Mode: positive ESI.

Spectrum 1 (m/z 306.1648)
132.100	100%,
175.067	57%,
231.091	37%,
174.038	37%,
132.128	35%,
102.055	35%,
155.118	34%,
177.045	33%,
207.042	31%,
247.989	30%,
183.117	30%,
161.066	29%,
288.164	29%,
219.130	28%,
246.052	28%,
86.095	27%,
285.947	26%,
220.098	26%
Low-mass fragments fit 155.118 C8H15N2O+, 102.055 C4H8NO2+, 86.095 C5H12N+. Retention 1.1 min.

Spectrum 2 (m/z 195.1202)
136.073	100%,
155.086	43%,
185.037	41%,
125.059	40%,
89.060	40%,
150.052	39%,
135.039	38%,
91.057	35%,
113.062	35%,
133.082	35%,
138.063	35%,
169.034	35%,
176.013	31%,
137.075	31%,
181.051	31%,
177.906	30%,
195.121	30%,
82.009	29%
Unknown. Retention 1.1 min.

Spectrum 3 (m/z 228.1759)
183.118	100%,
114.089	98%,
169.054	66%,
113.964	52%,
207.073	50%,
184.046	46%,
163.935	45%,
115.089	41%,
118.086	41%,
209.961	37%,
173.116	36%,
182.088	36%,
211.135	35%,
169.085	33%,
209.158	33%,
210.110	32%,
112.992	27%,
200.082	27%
Precursor loses C2H7N to 183.118. Retention 1.1 min.

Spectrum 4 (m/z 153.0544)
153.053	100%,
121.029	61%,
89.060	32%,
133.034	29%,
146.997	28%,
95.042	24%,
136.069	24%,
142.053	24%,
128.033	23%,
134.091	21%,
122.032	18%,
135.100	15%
Precursor loses CH4O to 121.029. Low-mass fragments fit 89.060 C4H9O2+. Retention 1.2 min.

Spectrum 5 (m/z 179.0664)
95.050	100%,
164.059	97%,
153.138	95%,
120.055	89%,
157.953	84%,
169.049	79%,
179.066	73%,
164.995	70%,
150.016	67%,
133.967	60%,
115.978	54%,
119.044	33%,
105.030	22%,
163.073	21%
Precursor loses C2H4O2 to 119.044. Low-mass fragments fit 95.050 C6H7O+. Retention 2.0 min.

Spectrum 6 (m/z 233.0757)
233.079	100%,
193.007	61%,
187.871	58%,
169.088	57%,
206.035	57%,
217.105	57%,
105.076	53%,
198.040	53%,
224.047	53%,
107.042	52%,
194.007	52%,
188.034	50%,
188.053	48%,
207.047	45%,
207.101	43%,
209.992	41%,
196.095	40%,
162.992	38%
Precursor loses H2O + NH3 to 198.040, CH3NO to 188.053. Retention 1.1 min.

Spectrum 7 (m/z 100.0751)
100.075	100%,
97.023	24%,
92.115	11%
Ion formula probably C5H10NO+. This ion alone may not settle the call. Retention 0.8 min.

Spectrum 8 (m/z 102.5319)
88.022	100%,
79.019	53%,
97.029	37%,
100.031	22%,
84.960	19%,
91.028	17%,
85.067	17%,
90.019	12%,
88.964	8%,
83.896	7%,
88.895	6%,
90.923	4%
No confident match or formula. Retention 1.2 min.

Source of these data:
Organism or sample type: Homo sapiens
MS platform: maXis
Method: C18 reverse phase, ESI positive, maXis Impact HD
Extract: ethanol-water (1:1)
Clinical group: healthy
Material: skin swab, middle finger
Dataset: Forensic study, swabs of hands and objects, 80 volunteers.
Keywords: Forensic, Objects, Human habitat, Hands, Skin, Swab
Accession: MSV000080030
